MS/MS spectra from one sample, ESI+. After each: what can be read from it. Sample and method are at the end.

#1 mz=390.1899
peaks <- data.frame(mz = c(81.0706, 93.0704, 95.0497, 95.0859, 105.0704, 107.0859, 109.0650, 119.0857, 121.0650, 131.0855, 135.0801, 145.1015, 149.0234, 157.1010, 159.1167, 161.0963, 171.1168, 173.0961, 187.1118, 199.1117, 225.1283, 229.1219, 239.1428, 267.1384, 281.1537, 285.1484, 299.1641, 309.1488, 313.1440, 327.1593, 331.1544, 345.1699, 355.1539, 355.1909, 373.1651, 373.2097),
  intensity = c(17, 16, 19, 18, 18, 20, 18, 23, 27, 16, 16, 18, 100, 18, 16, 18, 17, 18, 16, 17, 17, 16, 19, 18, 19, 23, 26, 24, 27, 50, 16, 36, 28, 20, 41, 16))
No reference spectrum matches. Formula: undetermined. Losses from the precursor: NH3 to 373.1651, H2O + NH3 to 355.1539, CH3NO to 345.1699, C8H13NO5 to 187.1118. Small ions: 173.0961 C12H13O+, 161.0963 C11H13O+, 149.0234 C8H5O3+, 145.1015 C11H13+, 131.0855 C10H11+, 121.0650 C8H9O+, 119.0857 C9H11+, 109.0650 C7H9O+, 107.0859 C8H11+, 105.0704 C8H9+, 95.0859 C7H11+, 95.0497 C6H7O+, 93.0704 C7H9+, 81.0706 C6H9+. Commonly read as 149.0234 (phthalate), though other structures fit. Elutes at 392 s.

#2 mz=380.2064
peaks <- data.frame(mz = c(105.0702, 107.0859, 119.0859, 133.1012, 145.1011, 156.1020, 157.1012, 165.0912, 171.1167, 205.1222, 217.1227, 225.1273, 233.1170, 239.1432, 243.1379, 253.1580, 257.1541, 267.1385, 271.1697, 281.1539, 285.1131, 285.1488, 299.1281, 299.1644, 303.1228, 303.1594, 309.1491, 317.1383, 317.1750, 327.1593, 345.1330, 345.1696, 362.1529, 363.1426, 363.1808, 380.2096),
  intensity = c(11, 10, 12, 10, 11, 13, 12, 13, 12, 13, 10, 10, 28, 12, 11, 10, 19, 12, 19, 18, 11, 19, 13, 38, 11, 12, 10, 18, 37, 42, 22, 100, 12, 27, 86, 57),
  label = c("C8H9+", "C8H11+", "C9H11+", "C10H13+", "C11H13+", "C8H14NO2+", "C12H13+", "C10H13O2+", "C13H15+", "C13H17O2+ loss of C7H13NO4", "C14H17O2+ loss of C6H13NO4", NA, "C14H17O3+ loss of C6H13NO3", "C17H19O+ loss of C3H11NO5", "C16H19O2+ loss of C4H11NO4", NA, "C17H21O2+ loss of C3H9NO4", "C18H19O2+ loss of C2H11NO4", "C18H23O2+ loss of C2H7NO4", "C19H21O2+ loss of CH9NO4", "C17H17O4+ loss of C3H13NO2", "C18H21O3+ loss of C2H9NO3", "C18H19O4+ loss of C2H11NO2", "C19H23O3+ loss of CH7NO3", "C17H19O5+ loss of C3H11NO", "C18H23O4+ loss of C2H7NO2", "C20H21O3+ loss of H9NO3", "C18H21O5+ loss of C2H9NO", "C19H25O4+ loss of CH5NO2", "C20H23O4+ loss of 2 H2O + NH3", NA, NA, NA, NA, "C20H27O6+ loss of NH3", "precursor"))
C20H30NO6+; most likely C20H26O6 as [M+NH4]+. No structure assigned. Elutes at 408 s.

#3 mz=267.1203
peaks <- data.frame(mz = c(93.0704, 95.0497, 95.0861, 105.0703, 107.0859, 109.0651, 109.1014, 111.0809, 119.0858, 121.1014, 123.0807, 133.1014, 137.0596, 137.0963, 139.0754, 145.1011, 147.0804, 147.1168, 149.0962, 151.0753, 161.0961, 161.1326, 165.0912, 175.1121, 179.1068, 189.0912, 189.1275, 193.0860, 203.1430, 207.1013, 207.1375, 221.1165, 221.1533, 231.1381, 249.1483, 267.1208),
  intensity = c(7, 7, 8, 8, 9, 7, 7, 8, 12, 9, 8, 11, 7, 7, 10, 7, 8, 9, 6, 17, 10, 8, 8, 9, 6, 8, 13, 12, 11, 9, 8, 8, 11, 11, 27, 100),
  label = c("C7H9+ loss of C5H11NaO5", "C6H7O+ loss of C6H13NaO4", "C7H11+ loss of C5H9NaO5", "C8H9+ loss of C4H11NaO5", "C8H11+ loss of C4H9NaO5", "C7H9O+ loss of C5H11NaO4", "C8H13+ loss of C4H7NaO5", "C7H11O+ loss of C5H9NaO4", "C9H11+ loss of C3H9NaO5", "C9H13+ loss of C3H7NaO5", "C8H11O+ loss of C4H9NaO4", "C10H13+ loss of C2H7NaO5", "C8H9O2+ loss of C4H11NaO3", "C9H13O+ loss of C3H7NaO4", "C8H11O2+ loss of C4H9NaO3", "C11H13+ loss of CH7NaO5", "C10H11O+ loss of C2H9NaO4", "C11H15+ loss of CH5NaO5", "C10H13O+ loss of C2H7NaO4", "C9H11O2+ loss of C3H9NaO3", "C11H13O+ loss of CH7NaO4", NA, "C10H13O2+ loss of C2H7NaO3", "C12H15O+ loss of H5NaO4", "C11H15O2+ loss of CH5NaO3", "C12H13O2+ loss of H7NaO3", NA, "C11H13O3+ loss of CH7NaO2", NA, "C12H15O3+ loss of H5NaO2", NA, NA, NA, NA, NA, "precursor"))
Tentative composition C12H20NaO5+. Elutes at 415 s.

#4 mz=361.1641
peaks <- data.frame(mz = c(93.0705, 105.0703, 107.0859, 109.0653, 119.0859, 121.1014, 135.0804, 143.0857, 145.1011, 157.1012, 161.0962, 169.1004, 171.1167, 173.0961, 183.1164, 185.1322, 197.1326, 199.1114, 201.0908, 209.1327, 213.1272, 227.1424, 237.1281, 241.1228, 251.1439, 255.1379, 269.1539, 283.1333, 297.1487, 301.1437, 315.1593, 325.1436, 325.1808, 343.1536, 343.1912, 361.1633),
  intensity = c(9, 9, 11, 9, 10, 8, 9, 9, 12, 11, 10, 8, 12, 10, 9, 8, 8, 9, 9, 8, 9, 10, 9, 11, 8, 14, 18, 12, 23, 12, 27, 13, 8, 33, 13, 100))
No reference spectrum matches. Formula: undetermined. Losses from the precursor: H2O to 343.1536, 2 H2O to 325.1436, CH2O2 to 315.1593, CH2O2 + H2O to 297.1487. Small ions: 173.0961 C12H13O+, 161.0962 C11H13O+, 157.1012 C12H13+, 143.0857 C11H11+, 135.0804 C9H11O+, 121.1014 C9H13+, 119.0859 C9H11+, 109.0653 C7H9O+, 107.0859 C8H11+, 105.0703 C8H9+, 93.0705 C7H9+. Elutes at 409 s.

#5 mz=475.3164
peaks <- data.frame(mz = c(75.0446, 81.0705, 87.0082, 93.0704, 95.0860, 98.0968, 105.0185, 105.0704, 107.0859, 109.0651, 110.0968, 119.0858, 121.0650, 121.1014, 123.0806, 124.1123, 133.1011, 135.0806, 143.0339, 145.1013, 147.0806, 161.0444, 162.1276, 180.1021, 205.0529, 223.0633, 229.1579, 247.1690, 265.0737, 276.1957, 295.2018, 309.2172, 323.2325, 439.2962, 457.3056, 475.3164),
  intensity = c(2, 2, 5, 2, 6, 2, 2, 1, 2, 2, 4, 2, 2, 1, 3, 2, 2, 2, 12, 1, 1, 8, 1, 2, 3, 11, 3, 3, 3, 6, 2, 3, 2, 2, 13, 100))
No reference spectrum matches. Formula: undetermined. Losses from the precursor: 2 H2O to 439.2962. Small ions: 147.0806 C10H11O+, 145.1013 C11H13+, 135.0806 C9H11O+, 133.1011 C10H13+, 124.1123 C8H14N+, 123.0806 C8H11O+, 121.1014 C9H13+, 121.0650 C8H9O+, 119.0858 C9H11+, 110.0968 C7H12N+, 109.0651 C7H9O+, 107.0859 C8H11+, 105.0704 C8H9+, 105.0185 C3H5O4+, 98.0968 C6H12N+, 95.0860 C7H11+, 93.0704 C7H9+, 87.0082 C3H3O3+, 81.0705 C6H9+, 75.0446 C3H7O2+. Elutes at 446 s.

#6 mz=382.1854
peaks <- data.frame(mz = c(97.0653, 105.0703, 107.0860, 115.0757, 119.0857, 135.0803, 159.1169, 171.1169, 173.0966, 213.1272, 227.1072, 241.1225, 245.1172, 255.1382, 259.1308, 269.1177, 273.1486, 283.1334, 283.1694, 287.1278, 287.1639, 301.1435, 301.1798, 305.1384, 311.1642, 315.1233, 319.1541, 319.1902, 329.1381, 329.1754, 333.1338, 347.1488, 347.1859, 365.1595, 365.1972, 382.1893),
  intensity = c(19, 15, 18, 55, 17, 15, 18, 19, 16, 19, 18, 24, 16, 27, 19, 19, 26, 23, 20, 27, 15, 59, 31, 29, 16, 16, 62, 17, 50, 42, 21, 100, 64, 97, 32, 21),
  label = c("C6H9O+", "C8H9+", "C8H11+", "C6H11O2+", "C9H11+", "C9H11O+", "C12H15+", "C13H15+", "C12H13O+", "C15H17O+ loss of C4H11NO6", NA, "C16H17O2+ loss of C3H11NO5", "C15H17O3+ loss of C4H11NO4", "C17H19O2+ loss of C2H9NO5", NA, "C17H17O3+ loss of C2H11NO4", "C17H21O3+ loss of C2H7NO4", "C18H19O3+ loss of CH9NO4", NA, "C17H19O4+ loss of C2H9NO3", NA, "C18H21O4+ loss of CH7NO3", NA, "C17H21O5+ loss of C2H7NO2", NA, "C18H19O5+ loss of CH9NO2", "C18H23O5+ loss of CH5NO2", NA, NA, NA, "C18H21O6+ loss of CH7NO", NA, NA, "C19H25O7+ loss of NH3", NA, "precursor"))
C19H28NO7+; most likely C19H24O7 as [M+NH4]+. No structure assigned. Elutes at 386 s.

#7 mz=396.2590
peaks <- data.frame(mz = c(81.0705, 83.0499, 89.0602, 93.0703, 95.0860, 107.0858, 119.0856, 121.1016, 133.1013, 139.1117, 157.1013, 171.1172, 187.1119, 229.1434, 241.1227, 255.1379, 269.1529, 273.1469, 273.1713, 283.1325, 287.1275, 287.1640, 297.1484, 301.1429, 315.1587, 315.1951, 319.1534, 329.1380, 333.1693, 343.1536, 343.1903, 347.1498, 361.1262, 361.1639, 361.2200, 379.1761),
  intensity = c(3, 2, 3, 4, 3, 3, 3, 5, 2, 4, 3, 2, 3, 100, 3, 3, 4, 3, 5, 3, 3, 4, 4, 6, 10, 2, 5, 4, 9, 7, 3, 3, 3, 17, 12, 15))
Composition C18H38NO8+; not identified further. Some main peaks are unassigned, so the spectrum may be mixed. Elutes at 413 s.

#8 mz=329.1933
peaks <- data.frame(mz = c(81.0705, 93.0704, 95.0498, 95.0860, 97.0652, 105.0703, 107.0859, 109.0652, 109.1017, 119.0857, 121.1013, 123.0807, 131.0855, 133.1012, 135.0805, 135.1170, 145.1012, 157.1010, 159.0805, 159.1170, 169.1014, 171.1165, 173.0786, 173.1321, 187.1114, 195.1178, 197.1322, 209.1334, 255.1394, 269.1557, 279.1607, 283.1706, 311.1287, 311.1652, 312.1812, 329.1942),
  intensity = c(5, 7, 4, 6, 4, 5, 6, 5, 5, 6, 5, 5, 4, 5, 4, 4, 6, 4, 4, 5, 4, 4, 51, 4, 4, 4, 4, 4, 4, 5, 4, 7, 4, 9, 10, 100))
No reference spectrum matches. Tentative formulas, best first: C15H30NaO6+ 0.10. Small ions: 169.1014 C13H13+, 159.1170 C12H15+, 159.0805 C11H11O+, 145.1012 C11H13+, 135.1170 C10H15+, 135.0805 C9H11O+, 133.1012 C10H13+, 131.0855 C10H11+, 123.0807 C8H11O+, 121.1013 C9H13+, 119.0857 C9H11+, 109.1017 C8H13+, 109.0652 C7H9O+, 107.0859 C8H11+, 105.0703 C8H9+, 97.0652 C6H9O+, 95.0860 C7H11+, 95.0498 C6H7O+, 93.0704 C7H9+, 81.0705 C6H9+. Elutes at 454 s.

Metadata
Source given for the study: environmental samples
Mass spectrometer: Q Exactive
Time: 20 h
Storage ph: 2
Material: seawater extracted on PPL resin
Dose: 10 ng
Setting: coastal seawater pier
Treatment: xenobiotic mix spike
Project: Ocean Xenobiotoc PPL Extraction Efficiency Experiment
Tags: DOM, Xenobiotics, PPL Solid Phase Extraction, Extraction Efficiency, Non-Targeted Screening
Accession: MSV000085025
